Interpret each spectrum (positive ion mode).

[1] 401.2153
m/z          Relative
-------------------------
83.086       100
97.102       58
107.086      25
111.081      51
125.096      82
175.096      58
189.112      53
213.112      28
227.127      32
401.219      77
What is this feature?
C20H33O8+; most likely C20H32O8 as [M+H]+. No structure assigned. This scan alone may not settle the call. Confidence 0.77. It comes off at 3.7 min.
Chance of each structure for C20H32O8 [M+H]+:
- (AA-BD)2 cylic, O=C1CCCCC(=O)OCCCCOC(=O)CCCCC(=O)OCCCCO1: 36%
- other: 64%
Peak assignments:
- 401.219 C20H33O8+ (precursor)
- 227.127 C12H19O4+
- 213.112 C11H17O4+
- 189.112 C9H17O4+
- 175.096 C8H15O4+
- 125.096 C8H13O+
- 111.081 C7H11O+
- 107.086 C8H11+
- 97.102 C7H13+
- 83.086 C6H11+

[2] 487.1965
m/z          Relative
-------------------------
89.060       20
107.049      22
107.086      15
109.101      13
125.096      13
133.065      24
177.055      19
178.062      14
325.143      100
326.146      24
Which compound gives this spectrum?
Ion formula probably C26H31O9+. This scan alone may not settle the call. Confidence 0.73. It comes off at 3.7 min.
Peak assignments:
- 325.143 C20H21O4+
- 178.062 C10H10O3+•
- 177.055 C10H9O3+
- 133.065 C9H9O+
- 125.096 C8H13O+
- 109.101 C8H13+
- 107.086 C8H11+
- 107.049 C7H7O+
- 89.060 C4H9O2+

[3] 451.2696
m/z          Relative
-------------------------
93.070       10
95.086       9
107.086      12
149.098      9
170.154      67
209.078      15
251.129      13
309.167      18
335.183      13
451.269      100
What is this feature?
Fragments with one fitting formula: 107.086 C8H11+, 95.086 C7H11+, 93.070 C7H9+. It comes off at 3.7 min.

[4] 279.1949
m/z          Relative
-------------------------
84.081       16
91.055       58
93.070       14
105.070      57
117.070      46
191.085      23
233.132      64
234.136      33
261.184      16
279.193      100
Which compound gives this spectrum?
Ion formula C20H24N+; adduct and structure open. What was isolated is the M+1 isotope of that ion. Confidence 0.90. It comes off at 3.7 min.

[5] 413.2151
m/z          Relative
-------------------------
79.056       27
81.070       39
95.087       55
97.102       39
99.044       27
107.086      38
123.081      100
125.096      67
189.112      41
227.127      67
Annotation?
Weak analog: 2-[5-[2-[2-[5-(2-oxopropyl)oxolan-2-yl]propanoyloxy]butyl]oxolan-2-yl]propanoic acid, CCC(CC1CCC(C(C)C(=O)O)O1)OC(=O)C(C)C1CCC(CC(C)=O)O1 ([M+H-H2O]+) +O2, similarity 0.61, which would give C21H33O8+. Fragments with one fitting formula: 107.086 C8H11+, 99.044 C5H7O2+, 97.102 C7H13+, 81.070 C6H9+. It comes off at 3.8 min.

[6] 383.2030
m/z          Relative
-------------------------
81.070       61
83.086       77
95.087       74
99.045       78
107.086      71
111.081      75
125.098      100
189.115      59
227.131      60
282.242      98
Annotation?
Fragments with one fitting formula: 111.081 C7H11O+, 107.086 C8H11+, 99.045 C5H7O2+, 83.086 C6H11+, 81.070 C6H9+. It comes off at 3.8 min.

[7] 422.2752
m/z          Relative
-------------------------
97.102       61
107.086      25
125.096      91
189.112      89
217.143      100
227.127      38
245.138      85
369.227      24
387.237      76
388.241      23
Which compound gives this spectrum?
Ion formula probably C20H40NO8+. It comes off at 3.8 min.
Peak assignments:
- 387.237 C20H35O7+
- 369.227 C20H33O6+
- 245.138 C12H21O5+
- 227.127 C12H19O4+
- 217.143 C11H21O4+
- 189.112 C9H17O4+
- 125.096 C8H13O+
- 107.086 C8H11+
- 97.102 C7H13+

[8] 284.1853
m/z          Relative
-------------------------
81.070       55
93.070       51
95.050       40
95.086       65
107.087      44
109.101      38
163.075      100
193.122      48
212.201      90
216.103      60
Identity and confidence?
Ion formula C15H26NO4+; adduct and structure open. Confidence 0.96. It comes off at 3.8 min.
Peak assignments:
- 212.201 C13H26NO+
- 193.122 C12H17O2+
- 109.101 C8H13+
- 95.086 C7H11+
- 95.050 C6H7O+
- 93.070 C7H9+
- 81.070 C6H9+

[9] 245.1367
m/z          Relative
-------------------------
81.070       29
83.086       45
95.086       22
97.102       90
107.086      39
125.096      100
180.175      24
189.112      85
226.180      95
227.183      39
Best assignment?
Fragments with one fitting formula: 107.086 C8H11+, 95.086 C7H11+, 83.086 C6H11+, 81.070 C6H9+. It comes off at 3.8 min.

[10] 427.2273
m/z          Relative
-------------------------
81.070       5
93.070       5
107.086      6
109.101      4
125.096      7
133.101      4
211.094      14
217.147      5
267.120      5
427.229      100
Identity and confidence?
Ion formula probably C20H36NaO8+. It comes off at 3.8 min.
Peak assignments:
- 427.229 C20H36NaO8+ (precursor)
- 267.120 C12H20NaO5+
- 211.094 C9H16NaO4+
- 133.101 C10H13+
- 125.096 C8H13O+
- 109.101 C8H13+
- 107.086 C8H11+
- 93.070 C7H9+
- 81.070 C6H9+

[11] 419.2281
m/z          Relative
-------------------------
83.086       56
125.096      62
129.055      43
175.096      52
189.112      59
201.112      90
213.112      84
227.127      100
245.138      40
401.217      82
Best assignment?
Ion formula probably C20H35O9+. It comes off at 3.8 min.
Peak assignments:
- 401.217 C20H33O8+
- 245.138 C12H21O5+
- 227.127 C12H19O4+
- 213.112 C11H17O4+
- 201.112 C10H17O4+
- 189.112 C9H17O4+
- 175.096 C8H15O4+
- 129.055 C6H9O3+
- 125.096 C8H13O+
- 83.086 C6H11+

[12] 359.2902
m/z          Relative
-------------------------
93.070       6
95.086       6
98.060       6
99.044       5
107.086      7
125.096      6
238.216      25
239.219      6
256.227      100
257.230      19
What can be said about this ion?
Tentative formulas, best first: C19H39N2O4+, score 0.29. Fragments with one fitting formula: 107.086 C8H11+, 99.044 C5H7O2+, 98.060 C5H8NO+, 95.086 C7H11+, 93.070 C7H9+. It comes off at 3.8 min.

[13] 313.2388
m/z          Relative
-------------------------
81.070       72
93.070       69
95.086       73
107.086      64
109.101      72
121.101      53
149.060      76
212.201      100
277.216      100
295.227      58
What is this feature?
Fragments with one fitting formula: 121.101 C9H13+, 109.101 C8H13+, 107.086 C8H11+, 95.086 C7H11+, 93.070 C7H9+, 81.070 C6H9+. It comes off at 3.8 min.

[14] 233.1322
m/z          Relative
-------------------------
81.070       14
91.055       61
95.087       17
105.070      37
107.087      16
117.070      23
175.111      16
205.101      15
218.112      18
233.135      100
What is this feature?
Tentative formulas, best first: C18H17+, score 0.48. Losses from the precursor: C2H4 to 205.101. Fragments with one fitting formula: 117.070 C9H9+, 105.070 C8H9+, 91.055 C7H7+, 81.070 C6H9+. It comes off at 3.9 min.

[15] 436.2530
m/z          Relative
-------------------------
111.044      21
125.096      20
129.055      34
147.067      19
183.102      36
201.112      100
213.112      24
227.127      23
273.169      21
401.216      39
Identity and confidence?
[M+NH4]+ of C20H34O9; best candidate, uncertain: (AA-BD)2 linear, O=C(O)CCCCC(=O)OCCCCOC(=O)CCCCC(=O)OCCCCO. Confidence 0.57. It comes off at 3.9 min.
Chance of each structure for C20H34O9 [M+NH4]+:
- (AA-BD)2 linear, O=C(O)CCCCC(=O)OCCCCOC(=O)CCCCC(=O)OCCCCO: 57%
- other: 43%
Peak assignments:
- 401.216 C20H33O8+
- 273.169 C14H25O5+
- 227.127 C12H19O4+
- 213.112 C11H17O4+
- 201.112 C10H17O4+
- 183.102 C10H15O3+
- 129.055 C6H9O3+
- 125.096 C8H13O+
- 111.044 C6H7O2+

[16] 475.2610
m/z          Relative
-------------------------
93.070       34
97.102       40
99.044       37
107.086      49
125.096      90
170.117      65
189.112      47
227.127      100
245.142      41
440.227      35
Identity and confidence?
Losses from the precursor: H2O + NH3 to 440.227. Fragments with one fitting formula: 107.086 C8H11+, 99.044 C5H7O2+, 97.102 C7H13+, 93.070 C7H9+. It comes off at 3.9 min.

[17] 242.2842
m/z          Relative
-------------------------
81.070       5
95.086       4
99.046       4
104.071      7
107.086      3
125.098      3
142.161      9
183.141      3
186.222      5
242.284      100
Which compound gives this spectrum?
Ion formula C16H36N+; adduct and structure open. It comes off at 3.9 min.

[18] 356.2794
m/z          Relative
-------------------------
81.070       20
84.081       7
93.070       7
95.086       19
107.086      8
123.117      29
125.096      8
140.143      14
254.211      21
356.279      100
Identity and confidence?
Ion formula probably C20H38NO4+. This scan alone may not settle the call. Confidence 0.83. It comes off at 3.9 min.
Peak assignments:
- 356.279 C20H38NO4+ (precursor)
- 254.211 C15H28NO2+
- 125.096 C8H13O+
- 123.117 C9H15+
- 107.086 C8H11+
- 95.086 C7H11+
- 93.070 C7H9+
- 81.070 C6H9+

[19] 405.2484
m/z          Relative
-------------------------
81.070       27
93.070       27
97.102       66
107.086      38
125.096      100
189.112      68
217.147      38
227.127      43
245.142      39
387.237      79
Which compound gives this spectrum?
Ion formula probably C20H37O8+. It comes off at 3.9 min.
Peak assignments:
- 387.237 C20H35O7+
- 227.127 C12H19O4+
- 189.112 C9H17O4+
- 125.096 C8H13O+
- 107.086 C8H11+
- 97.102 C7H13+
- 93.070 C7H9+
- 81.070 C6H9+

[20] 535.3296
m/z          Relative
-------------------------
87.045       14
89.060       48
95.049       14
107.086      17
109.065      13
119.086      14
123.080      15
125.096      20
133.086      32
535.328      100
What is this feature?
Tentative formulas, best first: C27H51O8S+, score 0.15. Fragments with one fitting formula: 119.086 C9H11+, 107.086 C8H11+, 95.049 C6H7O+, 89.060 C4H9O2+, 87.045 C4H7O2+. It comes off at 3.9 min.

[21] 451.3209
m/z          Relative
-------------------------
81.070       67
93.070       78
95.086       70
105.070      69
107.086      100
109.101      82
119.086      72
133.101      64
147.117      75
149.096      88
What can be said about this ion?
Ion formula C30H43O3+; adduct and structure open. This scan alone may not settle the call. Confidence 0.94. It comes off at 3.9 min.
Peak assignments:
- 149.096 C10H13O+
- 147.117 C11H15+
- 133.101 C10H13+
- 119.086 C9H11+
- 109.101 C8H13+
- 107.086 C8H11+
- 105.070 C8H9+
- 95.086 C7H11+
- 93.070 C7H9+
- 81.070 C6H9+

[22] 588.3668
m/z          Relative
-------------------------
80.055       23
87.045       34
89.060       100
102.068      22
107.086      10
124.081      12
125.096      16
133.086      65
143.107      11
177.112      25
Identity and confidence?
Ion formula probably C40H47N2O2+. What was isolated is the M+1 isotope of that ion. Confidence 0.60. It comes off at 3.9 min.

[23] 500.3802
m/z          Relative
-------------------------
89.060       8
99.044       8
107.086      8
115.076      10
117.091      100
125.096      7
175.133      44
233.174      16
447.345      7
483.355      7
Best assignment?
[M+NH4]+ of C24H50O9, probably PPG (8), CC(O)COC(C)COC(C)COC(C)COC(C)COC(C)COC(C)COC(C)CO. Class: Organooxygen compounds. Confidence 0.72. It comes off at 3.9 min.
Chance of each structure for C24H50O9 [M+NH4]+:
- PPG (8), CC(O)COC(C)COC(C)COC(C)COC(C)COC(C)COC(C)COC(C)CO: 72%
- OCCCOCCCOCCCOCCCOCCCOCCCOCCCOCCCO: 5%
- CC(O)COC(C)COC(C)COC(C)COCC(C)OCC(C)OCC(C)OCC(C)O: 4%
- other: 19%
Peak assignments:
- 483.355 C24H51O9+
- 233.174 C12H25O4+
- 175.133 C9H19O3+
- 125.096 C8H13O+
- 117.091 C6H13O2+
- 115.076 C6H11O2+
- 107.086 C8H11+
- 99.044 C5H7O2+
- 89.060 C4H9O2+

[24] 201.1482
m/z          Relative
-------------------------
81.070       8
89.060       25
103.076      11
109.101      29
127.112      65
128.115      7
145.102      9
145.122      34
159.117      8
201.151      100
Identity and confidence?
Tentative formulas, best first: C11H21O3+, score 0.69. The first would be C11H20O3 as [M+H]+. Assuming C11H21O3+: main product ions: 145.122 C8H17O2+, 127.112 C8H15O+, 109.101 C8H13+, 103.076 C5H11O2+, 81.070 C6H9+. It comes off at 3.9 min.

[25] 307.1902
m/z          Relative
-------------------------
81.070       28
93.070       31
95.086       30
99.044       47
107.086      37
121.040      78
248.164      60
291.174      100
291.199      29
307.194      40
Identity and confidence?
Ion formula probably C18H27O4+. Confidence 0.52. It comes off at 3.9 min.
Peak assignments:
- 307.194 C18H27O4+ (precursor)
- 107.086 C8H11+
- 99.044 C5H7O2+
- 95.086 C7H11+
- 93.070 C7H9+
- 81.070 C6H9+

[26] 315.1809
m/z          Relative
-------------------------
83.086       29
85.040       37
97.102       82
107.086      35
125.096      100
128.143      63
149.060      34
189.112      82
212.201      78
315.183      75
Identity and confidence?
Ion formula probably C16H27O6+. This scan alone may not settle the call. Confidence 0.76. It comes off at 3.9 min.
Peak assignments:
- 315.183 C16H27O6+ (precursor)
- 189.112 C9H17O4+
- 149.060 C9H9O2+
- 125.096 C8H13O+
- 107.086 C8H11+
- 97.102 C7H13+
- 83.086 C6H11+

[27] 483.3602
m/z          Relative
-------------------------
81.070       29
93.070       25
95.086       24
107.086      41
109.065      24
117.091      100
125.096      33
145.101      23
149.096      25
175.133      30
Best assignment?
Fragments with one fitting formula: 145.101 C11H13+, 109.065 C7H9O+, 107.086 C8H11+, 95.086 C7H11+, 93.070 C7H9+, 81.070 C6H9+. It comes off at 3.9 min.

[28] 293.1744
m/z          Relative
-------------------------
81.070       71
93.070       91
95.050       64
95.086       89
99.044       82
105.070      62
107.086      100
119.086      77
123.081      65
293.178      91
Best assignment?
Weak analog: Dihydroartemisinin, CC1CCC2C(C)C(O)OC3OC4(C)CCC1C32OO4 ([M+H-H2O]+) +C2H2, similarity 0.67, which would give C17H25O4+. Tentative formulas, best first: C17H25O4+, score 0.76. The first would be C17H24O4 as [M+H]+. Assuming C17H25O4+: fragments: 119.086 C9H11+, 107.086 C8H11+, 105.070 C8H9+, 99.044 C5H7O2+, 95.086 C7H11+, 95.050 C6H7O+, 93.070 C7H9+, 81.070 C6H9+. It comes off at 4.0 min.

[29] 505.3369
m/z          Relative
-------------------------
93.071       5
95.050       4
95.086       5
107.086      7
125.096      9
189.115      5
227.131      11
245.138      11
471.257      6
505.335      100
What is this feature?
Ion formula probably C24H50NaO9+. Another ion of the same compound would help confirm this. Confidence 0.65. It comes off at 4.0 min.
Peak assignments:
- 505.335 C24H50NaO9+ (precursor)
- 245.138 C12H21O5+
- 125.096 C8H13O+
- 107.086 C8H11+
- 95.086 C7H11+
- 95.050 C6H7O+

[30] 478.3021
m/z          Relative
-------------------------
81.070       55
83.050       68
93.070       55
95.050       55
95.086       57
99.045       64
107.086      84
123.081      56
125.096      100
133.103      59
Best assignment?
Ion formula probably C23H44NO9+. Confidence 0.58. It comes off at 4.0 min.
Peak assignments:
- 125.096 C8H13O+
- 107.086 C8H11+
- 99.045 C5H7O2+
- 95.086 C7H11+
- 95.050 C6H7O+
- 93.070 C7H9+
- 83.050 C5H7O+
- 81.070 C6H9+

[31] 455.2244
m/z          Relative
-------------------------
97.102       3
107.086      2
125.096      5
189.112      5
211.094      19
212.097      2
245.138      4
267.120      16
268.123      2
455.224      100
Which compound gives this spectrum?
Ion formula probably C21H36NaO9+. It comes off at 4.0 min.
Peak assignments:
- 455.224 C21H36NaO9+ (precursor)
- 267.120 C12H20NaO5+
- 211.094 C9H16NaO4+
- 189.112 C9H17O4+
- 125.096 C8H13O+
- 107.086 C8H11+
- 97.102 C7H13+

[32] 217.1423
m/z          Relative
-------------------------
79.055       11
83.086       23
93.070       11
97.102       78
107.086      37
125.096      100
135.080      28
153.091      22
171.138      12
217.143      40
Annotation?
[M+H]+ of C11H20O4; best candidate, uncertain: azelaic acid monoethyl ester, CCOC(=O)CCCCCCCC(=O)O. Confidence 0.55. It comes off at 4.0 min.
Chance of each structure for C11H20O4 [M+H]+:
- azelaic acid monoethyl ester, CCOC(=O)CCCCCCCC(=O)O: 55%
- Undecanedioic acid, O=C(O)CCCCCCCCCC(=O)O: 3%
- other: 42%
Peak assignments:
- 217.143 C11H21O4+ (precursor)
- 171.138 C10H19O2+
- 153.091 C9H13O2+
- 135.080 C9H11O+
- 125.096 C8H13O+
- 107.086 C8H11+
- 97.102 C7H13+
- 93.070 C7H9+
- 83.086 C6H11+
- 79.055 C6H7+

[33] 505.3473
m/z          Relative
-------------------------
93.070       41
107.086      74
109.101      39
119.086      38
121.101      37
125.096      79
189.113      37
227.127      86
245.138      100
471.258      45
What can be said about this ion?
Tentative formulas, best first: C25H49N2O8+, score 0.21. Fragments with one fitting formula: 121.101 C9H13+, 119.086 C9H11+, 109.101 C8H13+, 107.086 C8H11+, 93.070 C7H9+. It comes off at 4.0 min.

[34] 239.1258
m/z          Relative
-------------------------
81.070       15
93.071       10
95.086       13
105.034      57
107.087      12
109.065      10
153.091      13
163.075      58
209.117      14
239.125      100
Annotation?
C11H20NaO4+; most likely C11H20O4 as [M+Na]+. No structure assigned. Another ion of the same compound would help confirm this. Confidence 0.88. It comes off at 4.0 min.
Peak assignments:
- 239.125 C11H20NaO4+ (precursor)
- 153.091 C9H13O2+
- 109.065 C7H9O+
- 105.034 C7H5O+
- 95.086 C7H11+
- 81.070 C6H9+

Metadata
Listed for the study as a whole: Homo sapiens, environmental samples
Mass spectrometer: Orbitrap (Q-Exactive)
Study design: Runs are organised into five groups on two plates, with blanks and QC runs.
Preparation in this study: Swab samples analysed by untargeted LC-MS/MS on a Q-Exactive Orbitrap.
This injection: material: swab
